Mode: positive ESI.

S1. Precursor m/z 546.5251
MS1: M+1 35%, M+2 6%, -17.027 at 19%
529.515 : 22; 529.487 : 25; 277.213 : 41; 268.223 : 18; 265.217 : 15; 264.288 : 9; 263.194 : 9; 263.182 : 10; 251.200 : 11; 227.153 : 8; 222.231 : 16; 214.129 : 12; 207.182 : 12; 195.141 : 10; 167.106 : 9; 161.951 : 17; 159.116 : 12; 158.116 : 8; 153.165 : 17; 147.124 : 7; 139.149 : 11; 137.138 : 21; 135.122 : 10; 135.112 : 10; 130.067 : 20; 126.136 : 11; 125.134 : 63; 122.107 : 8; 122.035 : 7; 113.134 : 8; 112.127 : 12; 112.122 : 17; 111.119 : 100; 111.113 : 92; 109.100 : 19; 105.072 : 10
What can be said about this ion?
Small ions: 147.124 C5H15N4O+, 139.149 C10H19+. No formula scored well. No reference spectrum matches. Observed at 391 s. Energy setting: 20.

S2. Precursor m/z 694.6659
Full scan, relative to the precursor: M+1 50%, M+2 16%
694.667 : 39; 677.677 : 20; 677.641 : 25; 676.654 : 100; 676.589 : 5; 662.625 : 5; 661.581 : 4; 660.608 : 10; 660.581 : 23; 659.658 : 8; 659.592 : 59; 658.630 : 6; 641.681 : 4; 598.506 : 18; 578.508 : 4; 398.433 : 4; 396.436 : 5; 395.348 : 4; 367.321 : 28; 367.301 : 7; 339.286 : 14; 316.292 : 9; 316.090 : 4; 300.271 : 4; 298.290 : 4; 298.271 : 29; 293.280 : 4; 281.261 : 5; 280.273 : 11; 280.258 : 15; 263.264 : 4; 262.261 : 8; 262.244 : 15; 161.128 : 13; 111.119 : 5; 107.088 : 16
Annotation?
Neutral losses: NH3 to 677.641, H2O to 676.654. No formula scored well. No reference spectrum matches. Observed at 391 s. Energy setting: 20.

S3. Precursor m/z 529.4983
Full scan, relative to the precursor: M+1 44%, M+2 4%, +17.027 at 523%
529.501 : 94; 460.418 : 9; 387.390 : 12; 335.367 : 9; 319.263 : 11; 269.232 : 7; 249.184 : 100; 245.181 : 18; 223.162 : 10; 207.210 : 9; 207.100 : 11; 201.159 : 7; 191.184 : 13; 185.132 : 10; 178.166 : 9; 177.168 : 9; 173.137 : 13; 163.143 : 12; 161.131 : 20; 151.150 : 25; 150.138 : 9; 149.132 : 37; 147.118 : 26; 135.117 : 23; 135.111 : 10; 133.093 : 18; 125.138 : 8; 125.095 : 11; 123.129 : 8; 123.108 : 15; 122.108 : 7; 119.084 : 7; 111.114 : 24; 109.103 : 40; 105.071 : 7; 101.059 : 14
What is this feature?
Small ions: 163.143 C7H19N2O2+, 147.118 C11H15+. No formula scored well. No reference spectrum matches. Observed at 392 s. Energy setting: 20.

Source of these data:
Listed for the study as a whole: Arabidopsis thaliana, Oryza sativa, Solanum melongena, blank sample
Mass spectrometer: Waters XEVO-G2QTOF
Data set: A lipidome atlas in MS-DIAL 4 (Plants study)
Repository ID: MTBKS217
